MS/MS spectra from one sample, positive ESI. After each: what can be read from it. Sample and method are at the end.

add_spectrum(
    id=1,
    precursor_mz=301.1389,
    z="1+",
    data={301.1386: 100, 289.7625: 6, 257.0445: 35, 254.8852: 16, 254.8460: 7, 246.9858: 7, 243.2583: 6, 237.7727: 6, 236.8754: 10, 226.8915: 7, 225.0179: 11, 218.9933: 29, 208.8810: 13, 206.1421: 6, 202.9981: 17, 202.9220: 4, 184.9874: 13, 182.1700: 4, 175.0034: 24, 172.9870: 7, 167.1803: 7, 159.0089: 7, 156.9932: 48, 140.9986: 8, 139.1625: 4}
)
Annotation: Tentative composition C16H22NaO4+. This scan alone may not settle the call. Much of the strong signal is not assigned to this ion. It comes off at 883 s.

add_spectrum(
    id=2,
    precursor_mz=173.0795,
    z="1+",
    data={173.0791: (100, "C8H13O4+ (precursor)"), 167.9702: 2, 167.9490: 4, 155.0687: (54, "C8H11O3+ (H2O lost)"), 150.0126: 3, 149.9774: 2, 149.9597: 3, 149.9389: 42, 148.9757: 4, 148.0444: 1, 148.0394: 1, 148.0331: 2, 148.0279: 1, 145.1000: 1, 144.9808: 1, 137.0583: (2, "C8H9O2+ (2 H2O lost)"), 132.0024: 2, 131.9731: 4, 131.9654: 2, 131.9286: 19, 130.9651: 3, 129.0534: (29, "C6H9O3+ (C2H4O lost)"), 127.0741: (10, "C7H11O2+ (CH2O2 lost)"), 126.9707: 2, 126.9602: 2, 126.9232: 6, 125.9597: 4, 122.0182: 4}
)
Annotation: Tentative composition C8H13O4+. Estimated probability 0.80. It comes off at 888 s.
Ranked candidates for C8H14O5 [M+H-H2O]+: 6-(2-hydroxyethoxy)-6-oxohexanoic acid, O=C(O)CCCCC(=O)OCCO (0.10) | none of these (0.90)

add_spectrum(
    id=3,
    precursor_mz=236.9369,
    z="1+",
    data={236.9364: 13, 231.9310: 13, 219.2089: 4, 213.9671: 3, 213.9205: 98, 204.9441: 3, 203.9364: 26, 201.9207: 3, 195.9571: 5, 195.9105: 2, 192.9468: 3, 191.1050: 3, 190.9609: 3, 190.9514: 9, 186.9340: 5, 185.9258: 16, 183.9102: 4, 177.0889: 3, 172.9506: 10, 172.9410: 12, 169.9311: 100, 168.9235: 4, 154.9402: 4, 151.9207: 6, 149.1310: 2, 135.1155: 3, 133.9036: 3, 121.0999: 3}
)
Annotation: Likely inorganic or metal-containing ion. Estimated probability 0.80. It comes off at 889 s.

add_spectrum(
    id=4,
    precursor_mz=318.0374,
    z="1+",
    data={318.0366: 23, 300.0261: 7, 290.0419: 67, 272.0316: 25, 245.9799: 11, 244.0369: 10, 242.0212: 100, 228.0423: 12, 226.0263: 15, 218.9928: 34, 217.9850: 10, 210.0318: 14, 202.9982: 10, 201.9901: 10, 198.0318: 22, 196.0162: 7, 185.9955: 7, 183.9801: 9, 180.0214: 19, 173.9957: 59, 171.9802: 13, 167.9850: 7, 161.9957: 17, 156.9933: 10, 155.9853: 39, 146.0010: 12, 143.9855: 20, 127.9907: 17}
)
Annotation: Reads as iron adduct ion (FeC11H18O7+). Estimated probability 0.90. It comes off at 893 s.

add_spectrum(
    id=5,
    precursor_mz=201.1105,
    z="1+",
    data={201.1101: (32, "C10H17O4+ (precursor)"), 190.9832: 1, 184.0328: 1, 183.0997: (24, "C10H15O3+ (H2O lost)"), 178.9471: 1, 177.9782: 2, 177.9547: 14, 174.9915: 2, 165.0894: 1, 159.9680: 4, 159.9441: 2, 158.9599: 2, 156.9809: 3, 155.9732: 17, 155.1052: 3, 153.9545: 3, 149.9834: 6, 149.9601: 1, 147.0638: (61, "C6H11O4+ (C4H6 lost)"), 141.9574: 3, 137.9628: 5, 137.0947: 2, 136.9444: 1, 135.9438: 3, 132.9575: 11, 131.9730: 18, 129.0534: (100, "C6H9O3+ (C4H8O lost)"), 128.9495: 1}
)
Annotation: Ion C10H17O4+, likely [M+H]+ of C10H16O4; structure open. Estimated probability 0.86. It comes off at 896 s.

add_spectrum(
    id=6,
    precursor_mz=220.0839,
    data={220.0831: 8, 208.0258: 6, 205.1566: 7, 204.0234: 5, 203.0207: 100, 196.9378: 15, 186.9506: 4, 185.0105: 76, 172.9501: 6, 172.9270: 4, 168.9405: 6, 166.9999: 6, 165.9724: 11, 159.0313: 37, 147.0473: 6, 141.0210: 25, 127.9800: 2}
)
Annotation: Likely metal adduct ion. Estimated probability 0.70. It comes off at 905 s.

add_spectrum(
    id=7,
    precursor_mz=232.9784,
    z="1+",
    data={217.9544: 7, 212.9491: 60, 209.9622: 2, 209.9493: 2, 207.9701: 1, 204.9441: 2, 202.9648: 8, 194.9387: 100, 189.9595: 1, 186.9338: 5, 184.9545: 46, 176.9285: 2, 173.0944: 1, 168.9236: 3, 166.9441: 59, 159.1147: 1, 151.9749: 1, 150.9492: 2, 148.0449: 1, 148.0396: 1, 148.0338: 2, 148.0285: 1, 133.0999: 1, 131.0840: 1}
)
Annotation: Likely inorganic or metal-containing ion. Estimated probability 0.80. It comes off at 906 s.

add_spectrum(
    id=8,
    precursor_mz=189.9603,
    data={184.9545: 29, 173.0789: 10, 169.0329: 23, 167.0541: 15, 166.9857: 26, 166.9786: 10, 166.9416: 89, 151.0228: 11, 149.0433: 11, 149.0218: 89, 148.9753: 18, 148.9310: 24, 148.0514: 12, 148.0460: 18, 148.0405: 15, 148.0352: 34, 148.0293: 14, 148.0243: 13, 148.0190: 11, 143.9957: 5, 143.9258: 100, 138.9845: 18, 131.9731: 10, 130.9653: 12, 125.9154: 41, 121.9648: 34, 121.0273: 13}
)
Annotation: Likely inorganic or metal-containing ion. Estimated probability 0.80. It comes off at 908 s.

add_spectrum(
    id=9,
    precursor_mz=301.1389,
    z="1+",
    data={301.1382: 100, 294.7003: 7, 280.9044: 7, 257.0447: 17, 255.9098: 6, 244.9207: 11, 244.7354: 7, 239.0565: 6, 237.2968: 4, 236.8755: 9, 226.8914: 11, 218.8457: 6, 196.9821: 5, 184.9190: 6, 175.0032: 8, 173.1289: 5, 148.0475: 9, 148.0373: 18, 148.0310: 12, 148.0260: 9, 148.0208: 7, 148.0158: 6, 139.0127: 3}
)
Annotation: Tentative composition C16H22NaO4+. This scan alone may not settle the call. It comes off at 910 s.

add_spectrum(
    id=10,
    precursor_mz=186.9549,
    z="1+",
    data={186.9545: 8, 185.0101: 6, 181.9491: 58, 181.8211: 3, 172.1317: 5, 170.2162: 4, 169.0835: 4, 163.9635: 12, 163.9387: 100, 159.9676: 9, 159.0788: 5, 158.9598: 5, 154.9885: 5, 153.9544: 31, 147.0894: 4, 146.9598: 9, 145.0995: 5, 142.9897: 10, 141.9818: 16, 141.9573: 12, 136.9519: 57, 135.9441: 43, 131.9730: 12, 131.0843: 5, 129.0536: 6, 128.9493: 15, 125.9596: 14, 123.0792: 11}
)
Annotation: Likely inorganic or metal-containing ion. Estimated probability 0.80. It comes off at 913 s.

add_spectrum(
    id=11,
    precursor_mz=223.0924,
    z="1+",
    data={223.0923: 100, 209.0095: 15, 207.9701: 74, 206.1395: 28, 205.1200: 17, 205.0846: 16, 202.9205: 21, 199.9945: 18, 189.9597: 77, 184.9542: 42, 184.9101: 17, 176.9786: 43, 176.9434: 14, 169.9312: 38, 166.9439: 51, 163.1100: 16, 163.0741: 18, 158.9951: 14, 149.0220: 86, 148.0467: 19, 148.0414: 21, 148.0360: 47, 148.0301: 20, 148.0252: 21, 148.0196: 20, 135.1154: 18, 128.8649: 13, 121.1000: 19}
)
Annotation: Composition C10H16NaO4+; not identified further. Another ion of the same compound would help confirm this. Much of the strong signal is not assigned to this ion. It comes off at 919 s.

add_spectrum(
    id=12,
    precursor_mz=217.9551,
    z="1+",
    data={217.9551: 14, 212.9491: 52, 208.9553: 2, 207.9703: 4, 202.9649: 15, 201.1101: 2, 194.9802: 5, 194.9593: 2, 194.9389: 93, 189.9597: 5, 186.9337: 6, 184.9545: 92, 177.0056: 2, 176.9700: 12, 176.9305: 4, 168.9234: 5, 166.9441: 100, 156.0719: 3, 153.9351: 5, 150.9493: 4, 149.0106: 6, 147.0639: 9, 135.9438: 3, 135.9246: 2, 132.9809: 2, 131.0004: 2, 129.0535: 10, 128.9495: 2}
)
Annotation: Likely inorganic or metal-containing ion. Estimated probability 0.80. It comes off at 923 s.

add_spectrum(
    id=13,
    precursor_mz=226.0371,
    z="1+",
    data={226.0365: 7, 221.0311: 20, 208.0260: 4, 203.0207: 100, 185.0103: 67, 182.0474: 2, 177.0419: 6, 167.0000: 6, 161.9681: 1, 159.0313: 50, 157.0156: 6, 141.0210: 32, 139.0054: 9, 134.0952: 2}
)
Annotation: Reads as calcium adduct ion (CaC8H12NO4+). Estimated probability 0.88. It comes off at 923 s.

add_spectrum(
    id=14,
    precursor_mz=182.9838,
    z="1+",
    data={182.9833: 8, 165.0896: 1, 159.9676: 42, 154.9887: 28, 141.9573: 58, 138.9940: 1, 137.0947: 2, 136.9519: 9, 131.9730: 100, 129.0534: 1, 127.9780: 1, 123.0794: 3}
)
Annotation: Likely inorganic or metal-containing ion. Estimated probability 0.80. It comes off at 924 s.

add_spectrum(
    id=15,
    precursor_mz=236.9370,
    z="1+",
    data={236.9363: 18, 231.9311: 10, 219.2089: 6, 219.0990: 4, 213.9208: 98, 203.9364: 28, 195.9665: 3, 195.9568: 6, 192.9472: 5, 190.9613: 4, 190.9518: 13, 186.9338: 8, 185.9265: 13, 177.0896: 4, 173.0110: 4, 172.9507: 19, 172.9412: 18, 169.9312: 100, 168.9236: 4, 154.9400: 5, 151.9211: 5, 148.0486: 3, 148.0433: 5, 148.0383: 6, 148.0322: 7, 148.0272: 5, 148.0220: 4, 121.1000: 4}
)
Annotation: Likely inorganic or metal-containing ion. Estimated probability 0.80. It comes off at 930 s.

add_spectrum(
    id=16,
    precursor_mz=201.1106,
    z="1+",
    data={201.1102: (31, "C10H17O4+ (precursor)"), 194.9416: 2, 192.9623: 3, 190.9830: 4, 183.0998: (22, "C10H15O3+ (H2O lost)"), 178.9466: 3, 177.9547: 17, 176.9695: 2, 174.9912: 2, 159.9680: 2, 159.9616: 3, 158.9594: 3, 156.9809: 3, 155.9733: 17, 154.9548: 4, 153.9545: 8, 149.9834: 6, 147.0638: (62, "C6H11O4+ (C4H6 lost)"), 146.9598: 2, 141.9572: 3, 137.9627: 5, 136.9445: 4, 135.9440: 11, 132.9575: 11, 131.9730: 18, 129.0534: (100, "C6H9O3+ (C4H8O lost)"), 128.9494: 4, 125.9596: 2}
)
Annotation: Ion C10H17O4+, likely [M+H]+ of C10H16O4; structure open. Estimated probability 0.85. It comes off at 936 s.

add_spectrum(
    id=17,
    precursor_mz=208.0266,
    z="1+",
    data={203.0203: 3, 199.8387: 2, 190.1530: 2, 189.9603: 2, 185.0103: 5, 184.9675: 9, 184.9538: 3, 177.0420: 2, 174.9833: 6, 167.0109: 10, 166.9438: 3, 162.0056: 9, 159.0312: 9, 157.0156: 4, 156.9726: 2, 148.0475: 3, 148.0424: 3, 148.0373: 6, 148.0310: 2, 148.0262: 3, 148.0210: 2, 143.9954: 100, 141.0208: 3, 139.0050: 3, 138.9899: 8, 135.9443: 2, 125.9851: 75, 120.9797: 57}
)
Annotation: Reads as calcium adduct ion (CaC8H10NO3+). Estimated probability 0.80. It comes off at 937 s.

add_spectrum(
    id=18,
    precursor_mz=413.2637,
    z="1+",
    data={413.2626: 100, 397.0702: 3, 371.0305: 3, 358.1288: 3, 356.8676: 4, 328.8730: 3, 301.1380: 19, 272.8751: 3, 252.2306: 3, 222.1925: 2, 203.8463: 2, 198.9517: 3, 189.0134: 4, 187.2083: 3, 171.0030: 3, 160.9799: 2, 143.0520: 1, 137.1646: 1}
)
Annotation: Ion C24H38NaO4+, likely [M+Na]+ of C24H38O4; structure open. It comes off at 940 s.

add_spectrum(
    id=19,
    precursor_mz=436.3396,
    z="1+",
    data={418.8232: 7, 393.0073: 7, 392.3931: 8, 332.0513: 6, 267.0902: 6, 195.8163: 4, 195.1958: 6, 171.1019: 4, 167.0321: (23, "C8H7O4+"), 154.0518: 8, 150.0938: 4, 149.0219: (100, "C8H5O3+"), 148.0644: 7, 148.0496: 10, 148.0443: 13, 148.0395: 11, 148.0335: 24, 148.0282: 10, 148.0231: 9, 145.9089: 3, 132.8979: 3, 127.8830: 4, 122.1578: 3, 120.0584: 3}
)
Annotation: Ion C26H46NO4+, likely [M+NH4]+ of C26H42O4; structure open. Likely class: Benzene and substituted derivatives. This scan alone may not settle the call. Estimated probability 0.78. It comes off at 940 s.
Ranked candidates for C26H42O4 [M+NH4]+: Dinonyl phthalate, CCCCCCCCCOC(=O)c1ccccc1C(=O)OCCCCCCCCC (0.07) | dinonan-2-yl benzene-1,3-dicarboxylate, CCCCCCCC(C)OC(=O)c1cccc(C(=O)OC(C)CCCCCCC)c1 (0.03) | none of these (0.90)

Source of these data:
Acquired on: Orbitrap Fusion
Preparation in this study: Positive mode LC-MS/MS on an Orbitrap Fusion; MS2 acquisition.
Method: positive mode, MS2, Orbitrap Fusion
Data set: DOM Interlab-LCMS 2021 - lab20
MassIVE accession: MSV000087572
